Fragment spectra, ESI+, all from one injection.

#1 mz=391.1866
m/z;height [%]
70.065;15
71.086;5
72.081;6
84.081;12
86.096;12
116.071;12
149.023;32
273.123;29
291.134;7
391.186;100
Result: Low-mass fragments fit 116.071 C5H10NO2+, 86.096 C5H12N+, 84.081 C5H10N+, 72.081 C4H10N+, 71.086 C5H11+, 70.065 C4H8N+. Possible markers: 86.096 (leucine or isoleucine immonium), 84.081 (lysine or pipecolate immonium), 70.065 (proline immonium). Tentative formulas, best first: C20H27N2O6+ 0.15. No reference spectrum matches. RT 2.2 min.

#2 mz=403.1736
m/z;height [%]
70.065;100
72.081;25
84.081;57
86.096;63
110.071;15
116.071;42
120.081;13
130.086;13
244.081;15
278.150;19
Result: Low-mass fragments fit 120.081 C8H10N+, 116.071 C5H10NO2+, 86.096 C5H12N+, 84.081 C5H10N+, 72.081 C4H10N+, 70.065 C4H8N+. Possible markers: 86.096 (leucine or isoleucine immonium), 84.081 (lysine or pipecolate immonium), 70.065 (proline immonium). No formula scored well. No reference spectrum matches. RT 2.2 min.

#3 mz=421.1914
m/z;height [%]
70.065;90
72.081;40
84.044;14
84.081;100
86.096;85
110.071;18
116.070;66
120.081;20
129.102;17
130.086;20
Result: Low-mass fragments fit 120.081 C8H10N+, 116.070 C5H10NO2+, 110.071 C5H8N3+, 86.096 C5H12N+, 84.081 C5H10N+, 84.044 C4H6NO+, 72.081 C4H10N+, 70.065 C4H8N+. Possible markers: 120.081 (phenylalanine immonium), 110.071 (histidine immonium), 86.096 (leucine or isoleucine immonium). No formula scored well. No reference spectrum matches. RT 2.2 min.

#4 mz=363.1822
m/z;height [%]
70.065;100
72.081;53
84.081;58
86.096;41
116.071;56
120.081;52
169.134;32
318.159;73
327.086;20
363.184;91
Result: Low-mass fragments fit 120.081 C8H10N+, 116.071 C5H10NO2+, 86.096 C5H12N+, 84.081 C5H10N+, 72.081 C4H10N+, 70.065 C4H8N+. Possible markers: 120.081 (phenylalanine immonium), 86.096 (leucine or isoleucine immonium), 84.081 (lysine or pipecolate immonium). No formula scored well. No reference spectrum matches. RT 2.2 min.

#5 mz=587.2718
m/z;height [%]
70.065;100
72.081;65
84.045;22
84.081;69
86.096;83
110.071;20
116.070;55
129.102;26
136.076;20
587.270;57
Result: Low-mass fragments fit 116.070 C5H10NO2+, 86.096 C5H12N+, 84.081 C5H10N+, 84.045 C4H6NO+, 72.081 C4H10N+, 70.065 C4H8N+. Possible markers: 86.096 (leucine or isoleucine immonium), 84.081 (lysine or pipecolate immonium), 84.045 (glutamate or glutamine fragment). No formula scored well. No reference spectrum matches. RT 2.2 min.

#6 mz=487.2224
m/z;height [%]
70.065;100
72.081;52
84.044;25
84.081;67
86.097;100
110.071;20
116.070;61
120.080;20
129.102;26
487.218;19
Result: Low-mass fragments fit 120.080 C8H10N+, 116.070 C5H10NO2+, 86.097 C5H12N+, 84.081 C5H10N+, 84.044 C4H6NO+, 72.081 C4H10N+, 70.065 C4H8N+. Possible markers: 120.080 (phenylalanine immonium), 86.097 (leucine or isoleucine immonium), 84.081 (lysine or pipecolate immonium). No formula scored well. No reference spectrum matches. RT 2.2 min.

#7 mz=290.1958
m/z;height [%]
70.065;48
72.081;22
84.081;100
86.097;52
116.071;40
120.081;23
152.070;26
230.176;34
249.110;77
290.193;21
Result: Tentative composition C14H28NO5+. RT 2.3 min.
Fragment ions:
290.193: C14H28NO5+ (precursor)
230.176: C12H24NO3+ (loss of C2H4O2)
152.070: C8H10NO2+
120.081: C8H10N+
116.071: C5H10NO2+
86.097: C5H12N+
84.081: C5H10N+
72.081: C4H10N+
70.065: C4H8N+

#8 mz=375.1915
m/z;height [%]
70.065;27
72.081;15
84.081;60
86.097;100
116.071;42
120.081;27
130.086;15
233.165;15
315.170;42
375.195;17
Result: Mass differences fit C2H4O2 to 315.170. Tentative formulas, best first: C20H27N2O5+ 0.66. The first would be C20H26N2O5 as [M+H]+. Assuming C20H27N2O5+: main product ions: 315.170 C18H23N2O3+, 233.165 C14H21N2O+, 120.081 C8H10N+, 116.071 C5H10NO2+, 86.097 C5H12N+, 84.081 C5H10N+, 72.081 C4H10N+, 70.065 C4H8N+. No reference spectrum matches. RT 2.3 min.

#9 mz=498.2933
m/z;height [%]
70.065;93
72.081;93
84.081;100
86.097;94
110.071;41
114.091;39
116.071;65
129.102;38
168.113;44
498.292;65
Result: Low-mass fragments fit 116.071 C5H10NO2+, 86.097 C5H12N+, 84.081 C5H10N+, 72.081 C4H10N+, 70.065 C4H8N+. Possible markers: 86.097 (leucine or isoleucine immonium), 84.081 (lysine or pipecolate immonium), 70.065 (proline immonium). No formula scored well. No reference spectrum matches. RT 2.4 min.

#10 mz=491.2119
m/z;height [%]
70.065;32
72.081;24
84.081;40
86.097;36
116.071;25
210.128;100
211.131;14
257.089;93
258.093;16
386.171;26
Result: Low-mass fragments fit 116.071 C5H10NO2+, 86.097 C5H12N+, 84.081 C5H10N+, 72.081 C4H10N+, 70.065 C4H8N+. Possible markers: 86.097 (leucine or isoleucine immonium), 84.081 (lysine or pipecolate immonium), 70.065 (proline immonium). No formula scored well. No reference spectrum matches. RT 2.4 min.

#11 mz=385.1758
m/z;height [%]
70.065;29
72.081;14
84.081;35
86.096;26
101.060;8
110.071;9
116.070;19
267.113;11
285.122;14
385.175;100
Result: Tentative formulas, best first: C21H25N2O5+ 0.82. The first would be C21H24N2O5 as [M+H]+. Assuming C21H25N2O5+: main product ions: 285.122 C16H17N2O3+, 267.113 C16H15N2O2+, 116.070 C5H10NO2+, 101.060 C5H9O2+, 86.096 C5H12N+, 84.081 C5H10N+, 72.081 C4H10N+, 70.065 C4H8N+. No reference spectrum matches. RT 2.4 min.

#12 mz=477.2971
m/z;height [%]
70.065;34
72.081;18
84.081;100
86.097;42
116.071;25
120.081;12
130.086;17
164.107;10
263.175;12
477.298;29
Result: Low-mass fragments fit 120.081 C8H10N+, 116.071 C5H10NO2+, 86.097 C5H12N+, 84.081 C5H10N+, 72.081 C4H10N+, 70.065 C4H8N+. Possible markers: 86.097 (leucine or isoleucine immonium), 84.081 (lysine or pipecolate immonium), 70.065 (proline immonium). Tentative formulas, best first: C26H41N2O6+ 0.34. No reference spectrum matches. RT 2.4 min.

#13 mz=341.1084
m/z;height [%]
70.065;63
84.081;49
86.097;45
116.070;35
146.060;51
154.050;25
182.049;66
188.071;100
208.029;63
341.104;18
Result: Low-mass fragments fit 116.070 C5H10NO2+, 86.097 C5H12N+, 84.081 C5H10N+, 70.065 C4H8N+. Possible markers: 86.097 (leucine or isoleucine immonium), 84.081 (lysine or pipecolate immonium), 70.065 (proline immonium). Tentative formulas, best first: C15H22N2O3PS+ 0.46; C16H22ClN2O2S+ 0.29. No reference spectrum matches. RT 2.4 min.

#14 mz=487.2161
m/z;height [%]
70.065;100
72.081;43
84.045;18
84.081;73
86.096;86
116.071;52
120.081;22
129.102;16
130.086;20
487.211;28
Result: Low-mass fragments fit 120.081 C8H10N+, 116.071 C5H10NO2+, 86.096 C5H12N+, 84.081 C5H10N+, 84.045 C4H6NO+, 72.081 C4H10N+, 70.065 C4H8N+. Possible markers: 120.081 (phenylalanine immonium), 86.096 (leucine or isoleucine immonium), 84.081 (lysine or pipecolate immonium). No formula scored well. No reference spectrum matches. RT 2.4 min.

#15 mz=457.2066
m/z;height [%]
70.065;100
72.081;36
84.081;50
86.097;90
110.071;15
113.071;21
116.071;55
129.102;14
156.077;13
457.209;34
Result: Low-mass fragments fit 129.102 C6H13N2O+, 116.071 C5H10NO2+, 113.071 C5H9N2O+, 86.097 C5H12N+, 84.081 C5H10N+, 72.081 C4H10N+, 70.065 C4H8N+. Possible markers: 86.097 (leucine or isoleucine immonium), 84.081 (lysine or pipecolate immonium), 70.065 (proline immonium). Tentative formulas, best first: C23H29N4O6+ 0.09. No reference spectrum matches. RT 2.5 min.

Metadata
Source: Mus musculus
Instrument: Q Exactive
This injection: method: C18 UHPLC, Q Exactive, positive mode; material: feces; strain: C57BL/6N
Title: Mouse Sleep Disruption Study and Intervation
Tags: Sleep Disruption
